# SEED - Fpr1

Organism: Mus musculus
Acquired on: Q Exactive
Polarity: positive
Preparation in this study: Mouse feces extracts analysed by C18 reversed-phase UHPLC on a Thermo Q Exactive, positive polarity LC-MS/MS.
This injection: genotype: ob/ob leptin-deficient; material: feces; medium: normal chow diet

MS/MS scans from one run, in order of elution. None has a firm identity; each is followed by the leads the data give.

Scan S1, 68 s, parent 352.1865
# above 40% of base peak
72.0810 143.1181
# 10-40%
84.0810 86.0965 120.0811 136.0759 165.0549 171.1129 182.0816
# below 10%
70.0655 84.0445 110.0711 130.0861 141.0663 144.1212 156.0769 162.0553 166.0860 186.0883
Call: Tentatively Ala-Val-Tyr, CC(N)C(=O)NC(C(=O)NC(Cc1ccc(O)cc1)C(=O)O)C(C)C or a related isomer (C17H25N3O5, [M+H]+). Class: Polypeptides.
Structure candidates for C17H25N3O5 [M+H]+, most likely first: 0.50 Ala-Val-Tyr, CC(N)C(=O)NC(C(=O)NC(Cc1ccc(O)cc1)C(=O)O)C(C)C | 0.10 Val-Ala-Tyr, CC(NC(=O)C(N)C(C)C)C(=O)NC(Cc1ccc(O)cc1)C(=O)O | 0.08 Gly-Leu-Tyr, CC(C)CC(NC(=O)CN)C(=O)NC(Cc1ccc(O)cc1)C(=O)O | 0.32 none of these
Peaks: m/z 182.0816 C9H12NO3+ | m/z 171.1129 C8H15N2O2+ | m/z 165.0549 C9H9O3+ | m/z 162.0553 C9H8NO2+ | m/z 143.1181 C7H15N2O+ | m/z 136.0759 C8H10NO+ | m/z 130.0861 C6H12NO2+ | m/z 120.0811 C8H10N+ | m/z 86.0965 C5H12N+ | m/z 84.0810 C5H10N+ | m/z 72.0810 C4H10N+ | m/z 70.0655 C4H8N+

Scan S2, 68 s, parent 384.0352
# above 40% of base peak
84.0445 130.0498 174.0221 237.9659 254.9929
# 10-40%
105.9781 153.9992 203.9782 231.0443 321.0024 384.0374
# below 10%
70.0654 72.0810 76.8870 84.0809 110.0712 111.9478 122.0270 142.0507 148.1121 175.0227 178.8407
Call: Best ion formula, uncertain: C11H18N3O6S3+.
Structure candidates for C11H19N3O7S3 [M+H-H2O]+, most likely first: 0.09 NC(CCC(=O)NC(CSSSCC(N)C(=O)O)C(=O)O)C(=O)O (in silico) | 0.08 NC(CSSSCC(N)C(=O)NC(CCC(=O)O)C(=O)O)C(=O)O (in silico) | 0.83 none of these
Peaks: m/z 384.0374 C11H18N3O6S3+ (precursor) | m/z 321.0024 C10H13N2O4S3+ (CH5NO2 lost) | m/z 254.9929 C6H11N2O3S3+ | m/z 237.9659 C6H8NO3S3+ | m/z 231.0443 C8H11N2O4S+ | m/z 203.9782 C6H6NO3S2+ | m/z 174.0221 C6H8NO3S+ | m/z 153.9992 C3H8NO2S2+ | m/z 148.1121 C10H14N+ | m/z 142.0507 C6H8NO3+ | m/z 130.0498 C5H8NO3+ | m/z 122.0270 C3H8NO2S+ | m/z 110.0712 C5H8N3+ | m/z 105.9781 C2H4NS2+ | m/z 84.0809 C5H10N+ | m/z 84.0445 C4H6NO+ | m/z 72.0810 C4H10N+ | m/z 70.0654 C4H8N+

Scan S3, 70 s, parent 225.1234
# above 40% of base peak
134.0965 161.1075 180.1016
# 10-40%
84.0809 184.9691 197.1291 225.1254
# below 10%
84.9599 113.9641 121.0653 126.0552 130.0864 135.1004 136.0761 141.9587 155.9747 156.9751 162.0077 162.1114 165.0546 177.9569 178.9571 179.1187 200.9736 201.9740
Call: C11H17N2O3+; most likely C11H16N2O3 as [M+H]+. No structure assigned. Class: Carboxylic acids and derivatives.
Structure candidates for C11H16N2O3 [M+H]+, most likely first: 0.52 2-amino-6-(2-formylpyrrol-1-yl)hexanoic acid, NC(CCCCn1cccc1C=O)C(=O)O | 0.48 none of these
Peaks: m/z 225.1254 C11H17N2O3+ (precursor) | m/z 197.1291 C10H17N2O2+ (CO lost) | m/z 180.1016 C10H14NO2+ (CH3NO lost) | m/z 179.1187 C10H15N2O+ (CH2O2 lost) | m/z 165.0546 C9H9O3+ (C2H8N2 lost) | m/z 161.1075 C10H13N2+ (CH2O2 + H2O lost) | m/z 134.0965 C9H12N+ (C2H5NO3 lost) | m/z 130.0864 C6H12NO2+ (C5H5NO lost) | m/z 84.0809 C5H10N+

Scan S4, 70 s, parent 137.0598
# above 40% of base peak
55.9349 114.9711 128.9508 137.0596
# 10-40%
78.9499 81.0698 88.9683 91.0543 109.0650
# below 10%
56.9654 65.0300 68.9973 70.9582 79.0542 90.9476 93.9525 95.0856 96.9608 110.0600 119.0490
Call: The ion is C8H9O2+. Some main peaks are unassigned, so the spectrum may be mixed.

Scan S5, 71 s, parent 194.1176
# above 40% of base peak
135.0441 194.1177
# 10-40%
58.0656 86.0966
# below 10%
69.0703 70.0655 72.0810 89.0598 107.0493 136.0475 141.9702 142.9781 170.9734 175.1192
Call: [M]+ of C11H16NO2; best candidate, uncertain: (4-carboxyphenyl)methyl-trimethylazanium, C[N+](C)(C)Cc1ccc(C(=O)O)cc1.
Structure candidates for C11H16NO2 [M]+, most likely first: 0.52 (4-carboxyphenyl)methyl-trimethylazanium, C[N+](C)(C)Cc1ccc(C(=O)O)cc1 | 0.06 (3-carboxyphenyl)methyl-trimethylazanium, C[N+](C)(C)Cc1cccc(C(=O)O)c1 | 0.42 none of these
Peaks: m/z 194.1177 C11H16NO2+ (precursor) | m/z 135.0441 C8H7O2+ (C3H9N lost) | m/z 86.0966 C5H12N+ | m/z 72.0810 C4H10N+ | m/z 70.0655 C4H8N+ | m/z 69.0703 C5H9+ | m/z 58.0656 C3H8N+

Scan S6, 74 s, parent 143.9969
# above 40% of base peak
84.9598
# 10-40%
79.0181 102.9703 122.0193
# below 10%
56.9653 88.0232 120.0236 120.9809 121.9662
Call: Likely inorganic or metal-containing ion. This scan alone may not settle the call.

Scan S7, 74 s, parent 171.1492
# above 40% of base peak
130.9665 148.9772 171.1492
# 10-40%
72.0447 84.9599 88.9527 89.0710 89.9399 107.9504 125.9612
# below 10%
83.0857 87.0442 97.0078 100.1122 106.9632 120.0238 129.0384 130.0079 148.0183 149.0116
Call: Best ion formula, uncertain: C9H19N2O+. Some main peaks are unassigned, so the spectrum may be mixed.

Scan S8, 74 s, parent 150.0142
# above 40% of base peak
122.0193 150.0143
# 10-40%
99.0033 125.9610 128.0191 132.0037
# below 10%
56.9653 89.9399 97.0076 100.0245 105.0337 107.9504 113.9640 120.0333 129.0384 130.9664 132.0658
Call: Losses from the precursor: H2O to 132.0037, CO to 122.0193. No confident formula. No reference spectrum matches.

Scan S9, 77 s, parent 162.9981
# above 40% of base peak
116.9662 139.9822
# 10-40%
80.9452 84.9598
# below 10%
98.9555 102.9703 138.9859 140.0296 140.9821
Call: Likely inorganic or metal-containing ion.

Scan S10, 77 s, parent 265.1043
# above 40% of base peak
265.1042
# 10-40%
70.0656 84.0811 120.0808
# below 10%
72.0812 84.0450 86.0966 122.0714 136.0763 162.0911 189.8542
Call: Fragments with one fitting formula: 120.0808 C8H10N+, 86.0966 C5H12N+, 84.0450 C4H6NO+, 72.0812 C4H10N+, 70.0656 C4H8N+. No confident formula. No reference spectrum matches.

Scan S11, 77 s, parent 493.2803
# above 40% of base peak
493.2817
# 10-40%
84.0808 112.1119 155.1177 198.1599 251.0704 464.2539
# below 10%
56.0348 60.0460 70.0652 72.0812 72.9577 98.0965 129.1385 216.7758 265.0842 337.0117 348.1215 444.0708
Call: Tentatively O=C1C2c3cc(ccc3OC2c2ccc(O)cc2)C2CC(O)=NCCCN1CCCCNCCCN2 or a related isomer (C28H36N4O4, [M+H]+). Class: 2-arylbenzofuran flavonoids.
Structure candidates for C28H36N4O4 [M+H]+, most likely first: 0.36 O=C1C2c3cc(ccc3OC2c2ccc(O)cc2)C2CC(O)=NCCCN1CCCCNCCCN2 | 0.12 O=C1CC2NCCCNCCCCN(CCCN1)C(=O)C1c3c(cccc32)OC1c1ccc(O)cc1 | 0.09 O=C1CC2NCCCNCCCCN(CCCN1)C(=O)C=Cc1ccc(O)c(c1)Oc1ccc2cc1 | 0.06 O=C1CC2NCCCCNCCCN(CCCN1)C(=O)C1c3cc2ccc3OC1c1ccc(O)cc1 | 0.37 none of these
Peaks: m/z 493.2817 C28H37N4O4+ (precursor) | m/z 464.2539 C27H34N3O4+ (CH3N lost) | m/z 265.0842 C15H11N3O2+• | m/z 251.0704 C16H11O3+ | m/z 198.1599 C10H20N3O+ | m/z 155.1177 C8H15N2O+ | m/z 129.1385 C7H17N2+ | m/z 112.1119 C7H14N+ | m/z 98.0965 C6H12N+ | m/z 84.0808 C5H10N+ | m/z 72.0812 C4H10N+ | m/z 70.0652 C4H8N+

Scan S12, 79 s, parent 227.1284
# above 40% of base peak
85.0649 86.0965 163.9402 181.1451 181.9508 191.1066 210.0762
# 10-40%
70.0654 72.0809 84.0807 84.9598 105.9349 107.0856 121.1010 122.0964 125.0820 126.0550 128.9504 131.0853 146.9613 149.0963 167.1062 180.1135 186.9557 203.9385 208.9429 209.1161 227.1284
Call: Losses from the precursor: 2 H2O to 191.1066. Fragments with one fitting formula: 149.0963 C10H13O+, 125.0820 C5H9N4+, 122.0964 C8H12N+, 121.1010 C9H13+, 107.0856 C8H11+, 86.0965 C5H12N+, 84.0807 C5H10N+, 72.0809 C4H10N+, 70.0654 C4H8N+. No confident formula. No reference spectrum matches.

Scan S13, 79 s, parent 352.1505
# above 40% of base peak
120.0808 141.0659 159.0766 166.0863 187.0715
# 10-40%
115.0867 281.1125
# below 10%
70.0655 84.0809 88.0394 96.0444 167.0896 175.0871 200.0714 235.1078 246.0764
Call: Tentatively Ala-Asp-Phe, CC(N)C(=O)NC(CC(=O)O)C(=O)NC(Cc1ccccc1)C(=O)O or a related isomer (C16H21N3O6, [M+H]+).
Structure candidates for C16H21N3O6 [M+H]+, most likely first: 0.66 Ala-Asp-Phe, CC(N)C(=O)NC(CC(=O)O)C(=O)NC(Cc1ccccc1)C(=O)O | 0.34 none of these
Peaks: m/z 281.1125 C13H17N2O5+ (C3H5NO lost) | m/z 246.0764 C13H12NO4+ | m/z 235.1078 C12H15N2O3+ | m/z 200.0714 C12H10NO2+ | m/z 187.0715 C7H11N2O4+ | m/z 166.0863 C9H12NO2+ | m/z 159.0766 C6H11N2O3+ | m/z 141.0659 C6H9N2O2+ | m/z 120.0808 C8H10N+ | m/z 115.0867 C5H11N2O+ | m/z 88.0394 C3H6NO2+ | m/z 70.0655 C4H8N+

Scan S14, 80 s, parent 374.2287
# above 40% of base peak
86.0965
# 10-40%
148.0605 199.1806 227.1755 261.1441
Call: Tentatively Ile-Ile-Glu, CCC(C)C(N)C(=O)NC(C(=O)NC(CCC(=O)O)C(=O)O)C(C)CC or a related isomer (C17H31N3O6, [M+H]+).
Structure candidates for C17H31N3O6 [M+H]+, most likely first: 0.17 Ile-Ile-Glu, CCC(C)C(N)C(=O)NC(C(=O)NC(CCC(=O)O)C(=O)O)C(C)CC | 0.10 Leu-Leu-Glu, CC(C)CC(N)C(=O)NC(CC(C)C)C(=O)NC(CCC(=O)O)C(=O)O | 0.07 Ile-Leu-Glu, CCC(C)C(N)C(=O)NC(CC(C)C)C(=O)NC(CCC(=O)O)C(=O)O | 0.05 Leu-Ile-Glu, CCC(C)C(NC(=O)C(N)CC(C)C)C(=O)NC(CCC(=O)O)C(=O)O | 0.61 none of these
Peaks: m/z 261.1441 C11H21N2O5+ | m/z 227.1755 C12H23N2O2+ | m/z 199.1806 C11H23N2O+ | m/z 148.0605 C5H10NO4+ | m/z 86.0965 C5H12N+

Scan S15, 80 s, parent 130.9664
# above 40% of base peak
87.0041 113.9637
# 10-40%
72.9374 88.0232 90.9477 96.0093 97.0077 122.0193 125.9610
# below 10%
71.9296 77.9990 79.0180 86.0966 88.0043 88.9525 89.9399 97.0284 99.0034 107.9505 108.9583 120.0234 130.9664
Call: Probably not a sample metabolite as such: iron adduct ion, FeC2H5NO2+.

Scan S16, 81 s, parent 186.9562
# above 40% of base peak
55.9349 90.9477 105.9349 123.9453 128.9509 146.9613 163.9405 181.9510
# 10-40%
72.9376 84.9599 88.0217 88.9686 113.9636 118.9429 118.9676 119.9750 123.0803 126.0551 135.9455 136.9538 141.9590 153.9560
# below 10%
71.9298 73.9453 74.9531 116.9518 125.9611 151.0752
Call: Likely inorganic or metal-containing ion.

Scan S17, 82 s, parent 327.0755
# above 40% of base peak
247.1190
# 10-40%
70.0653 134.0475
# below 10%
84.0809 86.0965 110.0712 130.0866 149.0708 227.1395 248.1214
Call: Losses from the precursor: SO3 to 247.1190. Fragments with one fitting formula: 130.0866 C6H12NO2+, 84.0809 C5H10N+, 70.0653 C4H8N+. Candidate ion formulas, none certain: C12H15N4O5S+, score 0.45. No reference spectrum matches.

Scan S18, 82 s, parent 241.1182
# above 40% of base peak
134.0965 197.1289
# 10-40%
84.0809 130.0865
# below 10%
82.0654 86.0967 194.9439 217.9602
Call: C11H17N2O4+; most likely C11H16N2O4 as [M+H]+. No structure assigned. Class: Carboxylic acids and derivatives.
Structure candidates for C11H16N2O4 [M+H]+, most likely first: 0.12 NC(CCCCn1cccc1C(=O)O)C(=O)O (in silico) | 0.88 none of these
Peaks: m/z 197.1289 C10H17N2O2+ (CO2 lost) | m/z 134.0965 C9H12N+ | m/z 130.0865 C6H12NO2+ | m/z 86.0967 C5H12N+ | m/z 84.0809 C5H10N+

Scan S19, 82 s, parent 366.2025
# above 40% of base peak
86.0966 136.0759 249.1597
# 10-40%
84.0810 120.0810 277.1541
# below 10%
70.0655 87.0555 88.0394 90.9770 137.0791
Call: Tentatively Tyr-Leu-Ala, CC(C)CC(NC(=O)C(N)Cc1ccc(O)cc1)C(=O)NC(C)C(=O)O or a related isomer (C18H27N3O5, [M+H]+).
Structure candidates for C18H27N3O5 [M+H]+, most likely first: 0.08 Tyr-Leu-Ala, CC(C)CC(NC(=O)C(N)Cc1ccc(O)cc1)C(=O)NC(C)C(=O)O | 0.03 Tyr-Ile-Ala, CCC(C)C(NC(=O)C(N)Cc1ccc(O)cc1)C(=O)NC(C)C(=O)O | 0.89 none of these
Peaks: m/z 277.1541 C15H21N2O3+ (C3H7NO2 lost) | m/z 249.1597 C14H21N2O2+ | m/z 136.0759 C8H10NO+ | m/z 120.0810 C8H10N+ | m/z 87.0555 C3H7N2O+ | m/z 86.0966 C5H12N+ | m/z 84.0810 C5H10N+ | m/z 70.0655 C4H8N+
